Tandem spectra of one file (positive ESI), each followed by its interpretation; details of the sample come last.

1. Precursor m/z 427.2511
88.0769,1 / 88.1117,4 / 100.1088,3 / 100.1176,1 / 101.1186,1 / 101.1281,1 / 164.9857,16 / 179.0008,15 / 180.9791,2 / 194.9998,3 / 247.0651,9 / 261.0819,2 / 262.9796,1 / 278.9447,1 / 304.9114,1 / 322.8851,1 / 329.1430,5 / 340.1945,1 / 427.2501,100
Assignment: Fragments with one fitting formula: 88.1117 C5H14N+, 88.0769 C4H10NO+. Candidate ion formulas, none certain: C26H36ClN2O+ (score 0.11, explains 62%). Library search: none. Eluted at 273 s.

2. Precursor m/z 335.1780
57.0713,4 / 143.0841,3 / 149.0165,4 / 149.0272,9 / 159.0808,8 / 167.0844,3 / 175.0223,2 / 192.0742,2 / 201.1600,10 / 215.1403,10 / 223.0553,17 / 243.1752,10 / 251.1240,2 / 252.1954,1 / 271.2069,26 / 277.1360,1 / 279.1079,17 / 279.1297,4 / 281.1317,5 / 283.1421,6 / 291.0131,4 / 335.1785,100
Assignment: Tentative composition C19H28O3P+. May be an in-source fragment. Eluted at 275 s.

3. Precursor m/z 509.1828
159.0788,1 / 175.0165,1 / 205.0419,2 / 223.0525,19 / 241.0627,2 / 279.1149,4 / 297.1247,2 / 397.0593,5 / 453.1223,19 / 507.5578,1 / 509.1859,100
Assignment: Likely metal adduct ion. Eluted at 280 s.

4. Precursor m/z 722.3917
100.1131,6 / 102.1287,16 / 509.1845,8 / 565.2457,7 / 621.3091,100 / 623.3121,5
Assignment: Fragments with one fitting formula: 102.1287 C6H16N+, 100.1131 C6H14N+. No confident formula. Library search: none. Eluted at 280 s.

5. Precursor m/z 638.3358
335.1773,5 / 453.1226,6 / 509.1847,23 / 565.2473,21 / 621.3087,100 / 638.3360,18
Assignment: Tentative composition C33H54NO7P2+. Eluted at 287 s.
Fragment ions: 638.3360 precursor; 621.3087 C33H51O7P2+; 565.2473 C29H43O7P2+; 509.1847 C25H35O7P2+; 453.1226 C21H27O7P2+
Ranked candidates for C33H50O7P2 [M+NH4]+: 0.39 CC(C)(C)c1ccc(OP2OCC3(CO2)COP(=O)(Oc2ccc(C(C)(C)C)cc2C(C)(C)C)OC3)c(C(C)(C)C)c1; 0.61 something else

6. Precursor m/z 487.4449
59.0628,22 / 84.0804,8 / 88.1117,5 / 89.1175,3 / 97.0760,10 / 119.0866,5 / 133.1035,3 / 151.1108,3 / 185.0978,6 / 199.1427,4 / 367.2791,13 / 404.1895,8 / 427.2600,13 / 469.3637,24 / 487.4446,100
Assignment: Fragments with one fitting formula: 119.0866 C9H11+, 97.0760 C5H9N2+, 88.1117 C5H14N+, 84.0804 C5H10N+. Often a marker: 84.0804 (lysine or pipecolate immonium); isomers are possible. No confident formula. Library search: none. Eluted at 274 s.

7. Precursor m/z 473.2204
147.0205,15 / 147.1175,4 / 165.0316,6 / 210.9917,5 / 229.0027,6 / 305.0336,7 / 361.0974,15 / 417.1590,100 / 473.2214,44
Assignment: Precursor loses C4H8 to 417.1590. Candidate ion formulas, none certain: C23H39O6P2+ (score 0.20, explains 97%). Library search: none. Eluted at 271 s.

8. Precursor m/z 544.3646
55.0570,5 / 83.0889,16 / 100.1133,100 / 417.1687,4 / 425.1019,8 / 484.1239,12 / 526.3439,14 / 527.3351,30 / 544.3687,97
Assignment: Fragments with one fitting formula: 100.1133 C6H14N+. Candidate ion formulas, none certain: C32H50NO6+ (score 0.53, explains 44%). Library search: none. Eluted at 271 s.

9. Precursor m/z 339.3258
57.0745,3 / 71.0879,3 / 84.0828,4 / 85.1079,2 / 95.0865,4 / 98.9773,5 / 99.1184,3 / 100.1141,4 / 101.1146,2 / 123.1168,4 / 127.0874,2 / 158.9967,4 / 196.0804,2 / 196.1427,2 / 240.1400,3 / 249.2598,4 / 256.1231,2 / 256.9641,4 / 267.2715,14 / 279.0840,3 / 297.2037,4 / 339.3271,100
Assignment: Fragments with one fitting formula: 127.0874 C6H11N2O+, 123.1168 C9H15+, 95.0865 C7H11+. No confident formula. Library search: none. Eluted at 290 s.

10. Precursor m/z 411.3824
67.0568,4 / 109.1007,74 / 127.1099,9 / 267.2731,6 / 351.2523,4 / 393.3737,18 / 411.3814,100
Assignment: Tentative composition C26H51O3+. A better scan would help confirm this. Eluted at 273 s.
Fragment ions: 411.3814 precursor; 393.3737 C26H49O2+; 109.1007 C8H13+

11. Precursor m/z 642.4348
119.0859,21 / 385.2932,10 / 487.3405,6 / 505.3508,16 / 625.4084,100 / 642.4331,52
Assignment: Precursor loses NH3 to 625.4084. Candidate ion formulas, none certain: C38H60NO7+ (score 0.81, explains 89%). Top candidate: [M+NH4]+ of C38H56O7. If C38H60NO7+: fragment formulas: 625.4084 C38H57O7+, 505.3508 C30H49O6+, 487.3405 C30H47O5+, 385.2932 C22H41O5+, 119.0859 C9H11+. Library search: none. Eluted at 274 s.

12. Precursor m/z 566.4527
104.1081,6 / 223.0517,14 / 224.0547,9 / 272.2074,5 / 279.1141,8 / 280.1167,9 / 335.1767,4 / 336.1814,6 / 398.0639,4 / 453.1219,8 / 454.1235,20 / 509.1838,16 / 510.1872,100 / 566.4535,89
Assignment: Tentative composition C30H65NO6P+. Eluted at 281 s.

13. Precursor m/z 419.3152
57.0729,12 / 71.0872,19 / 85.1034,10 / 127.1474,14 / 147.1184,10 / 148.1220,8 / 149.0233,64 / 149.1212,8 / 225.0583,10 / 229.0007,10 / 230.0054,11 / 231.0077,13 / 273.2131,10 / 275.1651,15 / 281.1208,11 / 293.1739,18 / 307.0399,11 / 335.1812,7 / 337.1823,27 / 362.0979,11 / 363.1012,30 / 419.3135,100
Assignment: Ion C26H43O4+, likely [M+H]+ of C26H42O4; structure open. Eluted at 273 s.

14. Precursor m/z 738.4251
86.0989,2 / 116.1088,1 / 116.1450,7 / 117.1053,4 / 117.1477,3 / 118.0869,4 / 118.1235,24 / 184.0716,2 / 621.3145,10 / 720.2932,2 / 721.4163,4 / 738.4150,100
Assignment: Fragments with one fitting formula: 118.1235 C6H16NO+, 118.0869 C5H12NO2+. No confident formula. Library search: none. Eluted at 282 s.

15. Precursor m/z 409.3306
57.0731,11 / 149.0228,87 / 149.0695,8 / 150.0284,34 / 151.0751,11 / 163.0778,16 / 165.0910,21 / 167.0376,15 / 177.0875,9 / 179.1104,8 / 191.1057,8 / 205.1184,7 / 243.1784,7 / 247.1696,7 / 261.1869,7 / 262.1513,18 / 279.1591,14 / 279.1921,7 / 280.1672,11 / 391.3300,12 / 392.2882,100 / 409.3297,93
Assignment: Tentative composition C25H45O4+. A better scan would help confirm this. Eluted at 295 s.

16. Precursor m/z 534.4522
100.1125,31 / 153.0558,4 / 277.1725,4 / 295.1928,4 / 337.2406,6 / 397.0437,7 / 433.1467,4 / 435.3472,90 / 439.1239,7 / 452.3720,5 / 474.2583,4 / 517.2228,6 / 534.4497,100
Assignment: Candidate ion formulas, none certain: C33H60NO4+ (score 0.69, explains 55%). If C33H60NO4+: fragments: 452.3720 C27H50NO4+, 435.3472 C27H47O4+, 295.1928 C17H27O4+, 153.0558 C8H9O3+, 100.1125 C6H14N+. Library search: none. Eluted at 269 s.

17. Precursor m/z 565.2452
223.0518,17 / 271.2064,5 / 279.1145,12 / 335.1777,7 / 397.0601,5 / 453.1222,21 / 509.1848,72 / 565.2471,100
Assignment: Tentative composition C29H43O7P2+. Eluted at 280 s.
Fragment ions: 565.2471 precursor; 509.1848 C25H35O7P2+; 453.1222 C21H27O7P2+; 397.0601 C17H19O7P2+; 271.2064 C19H27O+; 223.0518 C11H12O3P+

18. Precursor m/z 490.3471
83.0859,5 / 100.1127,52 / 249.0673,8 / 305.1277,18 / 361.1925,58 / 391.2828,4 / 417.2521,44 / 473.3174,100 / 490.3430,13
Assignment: Tentative composition C29H49NO3P+. Eluted at 275 s.
Fragment ions: 490.3430 precursor; 473.3174 C29H46O3P+; 361.1925 C21H30O3P+; 249.0673 C13H14O3P+; 83.0859 C6H11+

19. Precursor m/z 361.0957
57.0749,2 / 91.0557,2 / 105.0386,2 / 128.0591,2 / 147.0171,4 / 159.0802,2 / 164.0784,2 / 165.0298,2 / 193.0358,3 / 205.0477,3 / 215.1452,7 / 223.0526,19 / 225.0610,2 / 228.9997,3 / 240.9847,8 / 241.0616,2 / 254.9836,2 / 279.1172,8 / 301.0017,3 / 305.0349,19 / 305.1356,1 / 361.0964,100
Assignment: Tentative composition C15H23O6P2+. May be an in-source fragment. Eluted at 273 s.

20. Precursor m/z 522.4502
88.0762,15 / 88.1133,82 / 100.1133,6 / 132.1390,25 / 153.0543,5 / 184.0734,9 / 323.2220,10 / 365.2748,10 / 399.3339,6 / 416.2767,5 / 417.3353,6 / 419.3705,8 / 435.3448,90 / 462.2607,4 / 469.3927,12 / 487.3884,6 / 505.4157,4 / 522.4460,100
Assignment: Candidate ion formulas, none certain: C32H60NO4+ (score 0.61, explains 81%). If C32H60NO4+: fragment formulas: 435.3448 C27H47O4+, 419.3705 C31H47+, 323.2220 C19H31O4+, 153.0543 C8H9O3+. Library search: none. Eluted at 268 s.

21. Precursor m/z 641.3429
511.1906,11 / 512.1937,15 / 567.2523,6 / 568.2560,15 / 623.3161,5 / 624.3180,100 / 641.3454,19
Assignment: Precursor loses NH3 to 624.3180. Candidate ion formulas, none certain: C39H46N4NaO3+ (score 0.10, explains 100%). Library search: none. Eluted at 278 s.

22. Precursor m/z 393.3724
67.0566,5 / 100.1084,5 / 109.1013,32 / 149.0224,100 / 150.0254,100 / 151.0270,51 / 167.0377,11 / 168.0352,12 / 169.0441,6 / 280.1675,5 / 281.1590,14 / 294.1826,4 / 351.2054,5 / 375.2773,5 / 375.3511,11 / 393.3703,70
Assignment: Tentative composition C26H49O2+. This ion alone may not settle the call. Some main peaks are unassigned, so the spectrum may be mixed. Eluted at 273 s.

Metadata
Organism: Homo sapiens
Study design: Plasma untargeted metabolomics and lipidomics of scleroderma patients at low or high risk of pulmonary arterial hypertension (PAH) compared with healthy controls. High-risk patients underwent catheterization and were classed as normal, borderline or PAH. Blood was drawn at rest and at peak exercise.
Sample metadata: treatment: peak exercise; material: plasma; clinical group: healthy control; method: reversed-phase LC-MS, positive mode, QTOF
Project: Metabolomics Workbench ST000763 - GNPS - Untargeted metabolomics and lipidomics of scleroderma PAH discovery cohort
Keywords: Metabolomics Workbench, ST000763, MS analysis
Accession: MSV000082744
